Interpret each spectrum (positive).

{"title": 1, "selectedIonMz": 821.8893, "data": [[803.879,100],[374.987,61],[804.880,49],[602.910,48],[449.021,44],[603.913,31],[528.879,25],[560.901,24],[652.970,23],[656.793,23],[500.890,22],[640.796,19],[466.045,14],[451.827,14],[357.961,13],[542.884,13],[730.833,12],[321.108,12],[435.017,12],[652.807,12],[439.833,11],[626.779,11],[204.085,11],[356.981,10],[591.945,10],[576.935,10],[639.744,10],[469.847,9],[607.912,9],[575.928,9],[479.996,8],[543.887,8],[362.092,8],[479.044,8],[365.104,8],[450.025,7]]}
Precursor loses H2O to 803.879. RT = 0.5 min

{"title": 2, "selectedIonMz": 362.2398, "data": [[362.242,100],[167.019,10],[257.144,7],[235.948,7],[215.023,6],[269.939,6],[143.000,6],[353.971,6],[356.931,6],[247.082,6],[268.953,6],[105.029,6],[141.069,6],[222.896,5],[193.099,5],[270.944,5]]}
Tentative composition C18H33N3NaO3+. Another ion of the same compound would help confirm this. RT = 2.7 min

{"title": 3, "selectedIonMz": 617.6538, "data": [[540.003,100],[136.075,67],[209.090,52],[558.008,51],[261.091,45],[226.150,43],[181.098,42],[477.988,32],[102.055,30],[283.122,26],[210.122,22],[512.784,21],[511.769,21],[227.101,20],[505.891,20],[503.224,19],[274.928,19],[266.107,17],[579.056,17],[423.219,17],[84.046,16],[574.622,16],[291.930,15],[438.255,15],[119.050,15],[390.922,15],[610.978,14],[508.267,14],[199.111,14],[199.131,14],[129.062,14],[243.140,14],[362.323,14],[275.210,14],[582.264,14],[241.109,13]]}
Small ions: 102.055 C4H8NO2+. RT = 3.2 min

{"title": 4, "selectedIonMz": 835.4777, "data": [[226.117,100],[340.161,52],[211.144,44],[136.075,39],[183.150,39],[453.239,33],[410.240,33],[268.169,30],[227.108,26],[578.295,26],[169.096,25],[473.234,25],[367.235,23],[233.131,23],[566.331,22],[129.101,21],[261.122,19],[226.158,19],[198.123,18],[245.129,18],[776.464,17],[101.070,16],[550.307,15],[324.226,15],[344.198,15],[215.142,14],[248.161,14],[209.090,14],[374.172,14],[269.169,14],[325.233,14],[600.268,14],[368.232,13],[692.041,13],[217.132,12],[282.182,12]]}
Small ions: 101.070 C4H9N2O+. RT = 4.7 min

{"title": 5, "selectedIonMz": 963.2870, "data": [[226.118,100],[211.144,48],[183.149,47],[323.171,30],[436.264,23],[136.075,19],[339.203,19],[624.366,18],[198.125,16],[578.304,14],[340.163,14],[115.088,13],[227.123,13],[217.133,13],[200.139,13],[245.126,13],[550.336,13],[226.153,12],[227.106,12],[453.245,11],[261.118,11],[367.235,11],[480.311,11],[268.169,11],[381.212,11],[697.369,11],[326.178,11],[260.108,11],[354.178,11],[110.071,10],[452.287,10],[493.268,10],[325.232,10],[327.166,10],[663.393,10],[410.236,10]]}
Small ions: 110.071 C5H8N3+. RT = 5.2 min

{"title": 6, "selectedIonMz": 1494.9640, "data": [[226.119,100,"C10H16N3O3+"],[381.211,99],[436.255,88],[286.139,85],[399.224,81],[268.133,75,"C17H18NO2+"],[511.284,52],[323.170,49],[371.230,47],[327.166,42],[382.218,38],[1293.040,38],[624.375,37],[183.148,36,"C10H19N2O+"],[437.251,35],[257.124,32],[1144.660,32],[905.437,27],[1059.618,25],[258.145,24],[862.475,24],[250.117,24],[1060.592,23],[1293.364,23],[198.123,23,"C9H16N3O2+"],[440.255,23],[507.222,22],[408.262,22],[598.300,20],[945.512,19],[785.451,19],[1438.136,19],[697.368,19],[342.179,18],[1292.711,18],[356.187,18]]}
Tentative composition C75H128N15O16+. RT = 5.2 min.
Chance of each structure for C75H124N14O16 [M+NH4]+: Elisidepsin, CC=C1NC(=O)C(Cc2ccccc2)NC(=O)C(C(C)C)NC(=O)C(C(C)CC)NC(=O)C(NC(=O)C(NC(=O)C(CCCN)NC(=O)C2CCCN2C(=O)C(NC(=O)C(NC(=O)C(NC(=O)C(NC(=O)CCC(C)CC)C(C)C)C(C)O)C(C)C)C(C)C)C(C)CC)C(C)OC(=O)C(C(C)C)NC1=O 0.05; Kahalalide F, CC=C1NC(=O)C(Cc2ccccc2)NC(=O)C(C(C)C)NC(=O)C(C(C)CC)NC(=O)C(NC(=O)C(NC(=O)C(CCCN)NC(=O)C2CCCN2C(=O)C(NC(=O)C(NC(=O)C(NC(=O)C(NC(=O)CCCC(C)C)C(C)C)C(C)O)C(C)C)C(C)C)C(C)CC)C(C)OC(=O)C(C(C)C)NC1=O 0.05; something else 0.90

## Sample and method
Organism: Homo sapiens
Acquired on: maXis
Material: breast milk
Clinical group: healthy
Method: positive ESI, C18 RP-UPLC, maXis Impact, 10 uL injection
Extract: methanol-water (4:1)
